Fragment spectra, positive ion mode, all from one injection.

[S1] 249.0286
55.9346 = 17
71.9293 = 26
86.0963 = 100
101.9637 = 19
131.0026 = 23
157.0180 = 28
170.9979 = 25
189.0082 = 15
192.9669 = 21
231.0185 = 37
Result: Likely iron adduct ion: FeC7H15NO5+. Confidence 0.90. RT 1.1 min.

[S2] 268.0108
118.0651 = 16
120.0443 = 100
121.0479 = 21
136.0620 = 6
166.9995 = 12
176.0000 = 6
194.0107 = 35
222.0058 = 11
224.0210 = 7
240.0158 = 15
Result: Losses from the precursor: CO to 240.0158, CH2O2 to 222.0058, C2H2O3 to 194.0107. Formula: undetermined. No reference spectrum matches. RT 1.6 min.

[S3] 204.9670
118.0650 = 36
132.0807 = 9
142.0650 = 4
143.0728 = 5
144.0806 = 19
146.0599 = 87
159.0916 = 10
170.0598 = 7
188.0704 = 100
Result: Reads as inorganic or metal-containing ion. This scan alone may not settle the call. Confidence 0.77. RT 2.7 min.

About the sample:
Species: Mus musculus
Acquired on: Q Exactive
Preparation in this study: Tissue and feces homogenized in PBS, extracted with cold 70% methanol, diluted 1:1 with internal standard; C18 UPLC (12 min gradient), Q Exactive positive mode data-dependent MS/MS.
Extract: 70% methanol
Genotype: Baat knockout
Material: kidney
Project: BAAT knockout mouse metabolome
Repository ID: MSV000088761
